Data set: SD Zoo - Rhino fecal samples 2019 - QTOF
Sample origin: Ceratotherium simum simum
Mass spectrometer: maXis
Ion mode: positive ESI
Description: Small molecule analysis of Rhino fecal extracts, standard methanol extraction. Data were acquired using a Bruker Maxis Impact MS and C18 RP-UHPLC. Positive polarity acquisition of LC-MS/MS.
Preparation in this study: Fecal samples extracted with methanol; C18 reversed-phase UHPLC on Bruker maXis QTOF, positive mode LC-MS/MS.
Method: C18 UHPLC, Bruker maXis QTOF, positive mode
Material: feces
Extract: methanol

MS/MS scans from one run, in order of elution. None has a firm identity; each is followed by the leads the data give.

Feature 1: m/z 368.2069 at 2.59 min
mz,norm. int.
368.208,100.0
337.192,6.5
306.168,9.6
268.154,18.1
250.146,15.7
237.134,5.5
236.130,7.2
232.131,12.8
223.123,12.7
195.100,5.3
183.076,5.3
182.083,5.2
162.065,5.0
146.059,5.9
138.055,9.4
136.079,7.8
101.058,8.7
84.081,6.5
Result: Small ions: 138.055 C7H8NO2+, 84.081 C5H10N+. Commonly read as 84.081 (lysine or pipecolate immonium), though other structures fit.

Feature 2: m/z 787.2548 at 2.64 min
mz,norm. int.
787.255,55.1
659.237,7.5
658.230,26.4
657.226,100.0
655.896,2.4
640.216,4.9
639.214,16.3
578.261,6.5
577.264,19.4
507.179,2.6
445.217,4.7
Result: Best ion formula, uncertain: C31H44N6O16P+.

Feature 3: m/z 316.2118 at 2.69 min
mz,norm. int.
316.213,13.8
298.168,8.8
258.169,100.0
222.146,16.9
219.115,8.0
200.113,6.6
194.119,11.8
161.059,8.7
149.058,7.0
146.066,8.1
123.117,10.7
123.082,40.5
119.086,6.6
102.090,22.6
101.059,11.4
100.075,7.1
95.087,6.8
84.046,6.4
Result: Best ion formula, uncertain: C16H30NO5+.
Annotated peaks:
- m/z 316.213 precursor
- m/z 258.169 C13H24NO4+
- m/z 161.059 C10H9O2+
- m/z 123.117 C9H15+
- m/z 119.086 C9H11+
- m/z 102.090 C5H12NO+
- m/z 101.059 C5H9O2+
- m/z 100.075 C5H10NO+
Possible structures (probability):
- 0.26 Artemether, COC1OC2OC3(C)CCC4C(C)CCC(C1C)C24OO3 as [M+NH4]+
- 0.04 CC1(C)OCC(C(O)C(C2COC(C)(C)O2)N2CCCC2)O1 as [M+H]+
- 0.70 none of these
